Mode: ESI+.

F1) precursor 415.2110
LARGE: m/z 55.0545 [C4H7+] 69.0335 [C4H5O+] 83.0855 [C6H11+] 87.0440 [C4H7O2+] 97.1011 [C7H13+] 107.0491 [C7H7O+] 107.0854 [C8H11+] 114.0913 125.0960 131.0491 [C9H7O+] 187.1116 [C13H15O+] 189.1121 [C9H17O4+] 209.1171 [C12H17O3+] 227.1274 [C12H19O4+] 307.1689 [C21H23O2+] 349.1793 [C23H25O3+] 361.1786 [C24H25O3+]
SMALL: m/z 67.0543 [C5H7+] 81.0699 [C6H9+] 97.0284 [C5H5O2+] 115.0389 [C5H7O3+] 133.0647 [C9H9O+] 135.0803 [C9H11O+] 147.0804 [C10H11O+] 153.0910 [C9H13O2+] 173.0959 [C12H13O+] 195.0651 [C10H11O4+] 203.0702 [C12H11O3+]
C24H31O6+; most likely C24H30O6 as [M+H]+. No structure assigned. Observed at 4.1 min.

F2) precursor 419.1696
LARGE: m/z 167.0701 [C9H11O3+] 315.0859 [C17H15O6+] 330.1093 [C18H18O6+•] 331.1135
SMALL: m/z 107.0490 [C7H7O+] 114.0912 139.0752 159.0801 161.0595 168.0735 173.0595 [C11H9O2+] 181.0495 [C9H9O4+] 187.0752 [C12H11O2+] 193.0858 205.0858 [C12H13O3+] 217.0856 [C13H13O3+] 247.0964 [C14H15O4+] 263.1061 291.1008 [C19H15O3+] 316.0896 323.1265 [C20H19O4+] 339.1217 343.1171 [C19H19O6+] 351.1221 [C21H19O5+] 352.1279 369.1325 [C21H21O6+] 383.1485 [C22H23O6+] 401.1588 [C22H25O7+]
[M+H]+ of C22H26O8; probably syringaresinol, COc1cc(C2OCC3C(c4cc(OC)c(O)c(OC)c4)OCC23)cc(OC)c1O or a near isomer. Observed at 4.0 min.
Possible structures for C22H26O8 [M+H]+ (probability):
syringaresinol, COc1cc(C2OCC3C(c4cc(OC)c(O)c(OC)c4)OCC23)cc(OC)c1O, p=0.34
none of these, p=0.66

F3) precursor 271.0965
LARGE: m/z 165.0697 [C13H9+] 183.0803 [C13H11O+] 211.0752 [C14H11O2+] 271.0962 [precursor]
SMALL: m/z 81.0699 [C6H9+] 91.0541 [C7H7+] 95.0854 107.0856 [C8H11+] 109.1011 111.0440 [C6H7O2+] 111.0804 119.0491 [C8H7O+] 121.0646 [C8H9O+] 133.1010 137.0597 [C8H9O2+] 151.1116 153.0699 [C12H9+] 155.0856 [C12H11+] 181.0646 [C13H9O+] 193.0641 [C14H9O+] 207.0442 212.0808 221.0595 [C15H9O2+] 225.0910 [C15H13O2+] 228.0781 239.0701 [C15H11O3+] 242.0937 [C15H14O3+•] 243.1014 [C15H15O3+]
[M+H]+ of C16H14O4; a weak lead is COc1cc(C=Cc2ccc(O)c(C=O)c2)ccc1O or something close to it. Likely class: Stilbenes. Observed at 4.0 min.
Possible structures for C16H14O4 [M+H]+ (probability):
COc1cc(C=Cc2ccc(O)c(C=O)c2)ccc1O, p=0.12
COc1cc(C=Cc2ccc(O)cc2)cc(C=O)c1O (in silico), p=0.05
none of these, p=0.83

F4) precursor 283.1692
LARGE: m/z 107.0491 [C7H7O+]
SMALL: m/z 71.0491 81.0699 89.0596 93.0699 95.0491 [C6H7O+] 95.0855 [C7H11+] 99.0439 [C5H7O2+] 107.0855 108.0524 109.0648 111.0803 121.0283 [C7H5O2+] 121.0648 123.0804 131.0492 [C9H7O+] 133.0648 [C9H9O+] 137.0961 147.0803 [C10H11O+] 183.1014 189.1273 [C13H17O+] 195.0807 [C14H11O+] 205.1221 [C13H17O2+] 223.0753 247.1325 255.1013 265.1431 283.1718 [precursor]
C19H23O2+; most likely C19H22O2 as [M+H]+. No structure assigned. Observed at 4.0 min.
Possible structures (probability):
4-[1-(4-hydroxyphenyl)-3-methylcyclohexyl]phenol, CC1CCCC(c2ccc(O)cc2)(c2ccc(O)cc2)C1 as [M+H]+, p=0.05
4-[1-(4-hydroxyphenyl)cycloheptyl]phenol, Oc1ccc(C2(c3ccc(O)cc3)CCCCCC2)cc1 as [M+H]+, p=0.05
4-[3-(4-hydroxyphenyl)cycloheptyl]phenol, Oc1ccc(C2CCCCC(c3ccc(O)cc3)C2)cc1 as [M+H]+, p=0.03
Centrolobol, Oc1ccc(CCCCC(O)CCc2ccc(O)cc2)cc1 as [M+H-H2O]+, p=0.03
none of these, p=0.84

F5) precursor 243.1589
LARGE: m/z 59.0494 [C3H7O+] 71.0491 [C4H7O+] 81.0698 [C6H9+] 85.0647 [C5H9O+] 93.0698 [C7H9+] 95.0855 [C7H11+] 99.0440 [C5H7O2+] 107.0854 [C8H11+] 109.0647 [C7H9O+] 123.0803 [C8H11O+] 123.1166 [C9H15+] 133.1011 [C10H13+] 135.0803 139.1116 [C9H15O+] 173.1323 191.1429 209.1535 227.1276 [C12H19O4+]
SMALL: m/z 69.0699 [C5H9+] 95.0491 [C6H7O+] 97.0648 [C6H9O+] 109.1011 [C8H13+] 121.1012 [C9H13+] 125.0960 131.0854 [C10H11+] 149.0960 [C10H13O+] 163.1116 [C11H15O+] 207.1377 [C13H19O2+]
C13H23O4+; most likely C13H22O4 as [M+H]+. No structure assigned. Observed at 4.1 min.

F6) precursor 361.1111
LARGE: m/z 81.0334 [C5H5O+] 107.0490 [C7H7O+] 121.0647 [C8H9O+] 133.0647 [C9H9O+] 147.0802 [C10H11O+] 157.0646 [C11H9O+] 167.0702 [C9H11O3+] 181.0494 [C9H9O4+] 185.0596 [C12H9O2+] 187.0753 [C12H11O2+] 187.1115 [C13H15O+] 213.0908 [C14H13O2+] 227.1063
SMALL: m/z 59.0493 [C3H7O+] 99.0440 [C5H7O2+] 125.0960 135.0439 [C8H7O2+] 145.0647 [C10H9O+] 159.0803 [C11H11O+] 161.0958 [C11H13O+] 171.0800 [C12H11O+] 173.0957 [C12H13O+] 185.0955 [C13H13O+] 199.1116 241.1222 267.1378 333.1848 343.1687
Ion formula probably C15H21O10+. A better scan would help confirm this. Observed at 4.0 min.
Possible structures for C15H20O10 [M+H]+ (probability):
COc1cc(C(=O)OCC2OC(O)C(O)C(O)C2O)cc(OC)c1O, p=0.14
none of these, p=0.86

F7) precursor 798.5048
LARGE: m/z 59.0494 [C3H7O+] 87.0440 [C4H7O2+] 89.0596 [C4H9O2+] 103.0753 [C5H11O2+] 133.0858 [C6H13O3+] 147.1015 [C7H15O3+] 177.1120 [C8H17O4+]
SMALL: m/z 73.0285 73.0648 [C4H9O+] 81.0334 83.0490 88.0392 90.0631 95.0491 104.0786 107.0703 113.0596 117.0910 [C6H13O2+] 130.0862 131.0704 [C6H11O3+] 134.0890 148.1046 161.1169 167.0703 175.0967 221.1381 457.1468 798.5044 [precursor]
C35H76NO18+; most likely C35H72O18 as [M+NH4]+. No structure assigned. Likely class: Organooxygen compounds. Observed at 3.8 min.
Possible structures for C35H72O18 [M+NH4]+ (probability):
COCCOCCOCCOCCOCCOCCOCCOCCOCCOCCOCCOCCOCCOCCOCCOCCOCCO, p=0.45
COCCOCCOCCOCCOCC(COCCOCCOCCOCCOC)(COCCOCCOCCOCCOC)COCC(O)CO, p=0.04
none of these, p=0.51

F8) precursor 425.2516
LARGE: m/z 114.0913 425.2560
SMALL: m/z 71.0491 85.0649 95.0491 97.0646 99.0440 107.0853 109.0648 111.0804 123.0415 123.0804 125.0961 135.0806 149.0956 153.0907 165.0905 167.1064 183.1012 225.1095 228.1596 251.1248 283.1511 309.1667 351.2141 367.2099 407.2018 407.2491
Small ions: 149.0956 C10H13O+, 135.0806 C9H11O+, 123.0804 C8H11O+, 114.0913 C6H12NO+, 111.0804 C7H11O+, 109.0648 C7H9O+, 107.0853 C8H11+, 99.0440 C5H7O2+, 97.0646 C6H9O+, 95.0491 C6H7O+, 85.0649 C5H9O+, 71.0491 C4H7O+. Observed at 4.0 min.

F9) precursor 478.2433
LARGE: m/z 85.0284 [C4H5O2+] 107.0491 [C7H7O+] 133.0647 [C9H9O+] 145.0495 [C6H9O4+] 187.1116 [C13H15O+] 281.1534 [C19H21O2+]
SMALL: m/z 61.0286 69.0336 [C4H5O+] 91.0389 97.0284 [C5H5O2+] 99.0441 [C5H7O2+] 109.0284 [C6H5O2+] 114.0912 117.0698 [C9H9+] 123.0439 [C7H7O2+] 127.0389 [C6H7O3+] 147.0803 [C10H11O+] 163.0753 [C10H11O2+] 171.1166 [C13H15+] 180.0867 [C6H14NO5+] 197.0593 199.0753 211.0753 [C14H11O2+] 213.0912 225.0909 [C15H13O2+] 239.1063 [C16H15O2+] 282.1565 478.2504
[M+NH4]+ of C25H32O8; a weak lead is Aceroside I, OCC1OC(Oc2ccc3cc2Oc2ccc(cc2)CCC(O)CCCC3)C(O)C(O)C1O or something close to it. Observed at 3.9 min.
Possible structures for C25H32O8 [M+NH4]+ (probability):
Aceroside I, OCC1OC(Oc2ccc3cc2Oc2ccc(cc2)CCC(O)CCCC3)C(O)C(O)C1O, p=0.20
Aceroside B1, OCC1OC(Oc2ccc3cc2Oc2ccc(cc2)CCCCC(O)CC3)C(O)C(O)C1O, p=0.10
OCC1OC(Oc2cc3ccc2Oc2ccc(cc2)CCC(O)CCCC3)C(O)C(O)C1O, p=0.03
none of these, p=0.67

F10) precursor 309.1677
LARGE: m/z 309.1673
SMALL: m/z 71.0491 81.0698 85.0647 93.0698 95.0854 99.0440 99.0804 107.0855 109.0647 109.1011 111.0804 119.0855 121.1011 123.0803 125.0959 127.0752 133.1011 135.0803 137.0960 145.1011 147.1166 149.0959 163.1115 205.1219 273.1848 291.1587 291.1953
Small ions: 163.1115 C11H15O+, 149.0959 C10H13O+, 147.1166 C11H15+, 145.1011 C11H13+, 137.0960 C9H13O+, 135.0803 C9H11O+, 133.1011 C10H13+, 127.0752 C7H11O2+, 123.0803 C8H11O+, 121.1011 C9H13+, 119.0855 C9H11+, 111.0804 C7H11O+, 109.1011 C8H13+, 109.0647 C7H9O+, 107.0855 C8H11+, 99.0804 C6H11O+, 99.0440 C5H7O2+, 95.0854 C7H11+, 93.0698 C7H9+, 85.0647 C5H9O+, 81.0698 C6H9+, 71.0491 C4H7O+. Observed at 4.0 min.

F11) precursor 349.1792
LARGE: m/z 107.0490 [C7H7O+] 133.0647 [C9H9O+] 147.0802 [C10H11O+] 173.0596 [C11H9O2+]
SMALL: m/z 99.0439 108.0523 121.0646 131.0491 [C9H7O+] 145.0646 [C10H9O+] 157.0647 159.0801 161.0960 171.0803 173.0958 174.0629 185.0959 [C13H13O+] 187.1116 [C13H15O+] 189.1116 189.1273 [C13H17O+] 199.0753 211.1114 213.0910 [C14H13O2+] 213.1268 227.1429 255.1375 305.1527 [C21H21O2+] 313.1628 331.1647
Ion formula probably C23H25O3+. Observed at 4.0 min.

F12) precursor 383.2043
LARGE: m/z 59.0494 [C3H7O+] 114.0912 123.0415 [C5H8NaO2+] 167.0681 [C7H12NaO3+] 351.1221 368.1250 383.2038 [precursor]
SMALL: m/z 80.0232 95.0855 [C7H11+] 97.0648 [C6H9O+] 99.0440 [C5H7O2+] 101.0596 [C5H9O2+] 107.0856 [C8H11+] 117.0908 [C6H13O2+] 123.0804 [C8H11O+] 125.0961 195.1011 [C11H15O3+] 225.1095 [C10H18NaO4+] 229.0856 251.1252 [C12H20NaO4+] 263.1055 291.1011 319.0961 323.1266 337.1066 352.1291 353.1006 365.1937 [C18H30NaO6+]
Ion formula probably C18H32NaO7+. Another ion of the same compound would help confirm this. Observed at 4.1 min.

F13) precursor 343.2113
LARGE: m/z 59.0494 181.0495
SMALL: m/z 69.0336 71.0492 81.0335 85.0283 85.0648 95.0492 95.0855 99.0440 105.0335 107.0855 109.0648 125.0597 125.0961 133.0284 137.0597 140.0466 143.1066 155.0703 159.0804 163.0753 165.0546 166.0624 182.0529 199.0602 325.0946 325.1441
Likely metal adduct ion. Observed at 4.1 min.

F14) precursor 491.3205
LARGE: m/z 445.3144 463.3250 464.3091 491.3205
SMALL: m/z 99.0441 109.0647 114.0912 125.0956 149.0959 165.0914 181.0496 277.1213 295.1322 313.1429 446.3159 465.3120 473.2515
Neutral losses: HCN to 464.3091, CO to 463.3250, CH2O2 to 445.3144. Small ions: 114.0912 C6H12NO+. Observed at 3.9 min.

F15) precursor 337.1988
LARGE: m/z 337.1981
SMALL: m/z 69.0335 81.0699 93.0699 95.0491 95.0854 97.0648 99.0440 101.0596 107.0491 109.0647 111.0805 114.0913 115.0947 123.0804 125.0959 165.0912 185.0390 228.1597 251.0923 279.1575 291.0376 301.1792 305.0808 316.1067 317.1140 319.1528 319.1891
Neutral losses: H2O to 319.1891. Small ions: 123.0804 C8H11O+, 114.0913 C6H12NO+, 111.0805 C7H11O+, 109.0647 C7H9O+, 107.0491 C7H7O+, 101.0596 C5H9O2+, 99.0440 C5H7O2+, 97.0648 C6H9O+, 95.0854 C7H11+, 95.0491 C6H7O+, 93.0699 C7H9+, 81.0699 C6H9+, 69.0335 C4H5O+. Observed at 4.1 min.

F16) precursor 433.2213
LARGE: m/z 107.0490 [C7H7O+] 114.0913 131.0490 [C9H7O+] 133.0647 [C9H9O+] 147.0803 [C10H11O+] 173.0959 [C12H13O+] 187.1116 [C13H15O+] 213.1272 [C15H17O+] 307.1690 [C21H23O2+]
SMALL: m/z 69.0335 [C4H5O+] 81.0335 [C5H5O+] 87.0441 [C4H7O2+] 97.0283 [C5H5O2+] 99.0439 [C5H7O2+] 121.0646 [C8H9O+] 145.0644 [C10H9O+] 149.0597 [C9H9O2+] 157.0648 [C11H9O+] 159.0802 [C11H11O+] 171.0799 [C12H11O+] 173.0596 [C11H9O2+] 181.0495 [C9H9O4+] 189.1273 [C13H17O+] 203.0703 [C12H11O3+] 308.1724 349.1795 [C23H25O3+] 361.1790 [C24H25O3+] 403.1385
C24H33O7+; most likely C24H32O7 as [M+H]+. No structure assigned. Observed at 4.0 min.

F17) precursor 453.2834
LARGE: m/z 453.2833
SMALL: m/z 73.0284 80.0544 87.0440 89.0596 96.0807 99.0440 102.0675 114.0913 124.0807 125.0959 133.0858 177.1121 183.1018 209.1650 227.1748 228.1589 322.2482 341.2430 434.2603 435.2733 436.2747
Ion formula probably C23H42NaO7+. A better scan would help confirm this. Observed at 4.1 min.

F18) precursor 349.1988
LARGE: m/z 349.1982 [precursor]
SMALL: m/z 85.0647 [C5H9O+] 93.0699 [C7H9+] 95.0491 [C6H7O+] 95.0854 [C7H11+] 99.0440 [C5H7O2+] 107.0490 [C7H7O+] 107.0855 [C8H11+] 109.0648 [C7H9O+] 114.0913 119.0855 [C9H11+] 121.1010 [C9H13+] 123.0802 [C8H11O+] 125.0596 [C7H9O2+] 125.0960 135.0804 [C9H11O+] 145.1010 [C11H13+] 147.0803 [C10H11O+] 149.0961 [C10H13O+] 165.0909 [C10H13O2+] 173.0598 [C11H9O2+] 183.1016 [C10H15O3+] 205.1223 [C13H17O2+] 249.1100 [C12H18NaO4+] 249.1472 291.1570 [C15H24NaO4+] 313.1798 331.1895
Ion formula probably C18H30NaO5+. A better scan would help confirm this. Observed at 4.0 min.

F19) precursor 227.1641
LARGE: m/z 71.0492 [C4H7O+] 93.0699 [C7H9+] 95.0855 [C7H11+] 99.0440 [C5H7O2+] 99.0804 [C6H11O+] 107.0855 [C8H11+] 109.1012 [C8H13+] 121.1010 [C9H13+] 123.0803 [C8H11O+] 125.0961 127.0753 [C7H11O2+] 127.1117 [C8H15O+] 133.1011 [C10H13+] 149.0596 151.1116 [C10H15O+] 155.0701 [C8H11O3+] 163.1116 [C11H15O+] 167.0702 173.1324 [C13H17+] 177.0545 191.1430 [C13H19O+] 209.0808 209.1526 [C13H21O2+]
SMALL: m/z 81.0699 [C6H9+] 85.0648 [C5H9O+] 149.1324 [C11H17+] 181.0495 191.1068
C13H23O3+; most likely C13H22O3 as [M+H]+. No structure assigned. Observed at 3.8 min.

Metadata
Source given for the study: built environment
MS platform: Q Exactive
Study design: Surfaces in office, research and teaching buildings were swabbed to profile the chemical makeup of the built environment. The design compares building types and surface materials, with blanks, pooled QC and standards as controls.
Extract: 50% ethanol
Setting: office building
Surface location: floor_addIfOfficeOrLab
Method: C18 positive ESI Q Exactive Plus
Material: linoleum surface swab
Title: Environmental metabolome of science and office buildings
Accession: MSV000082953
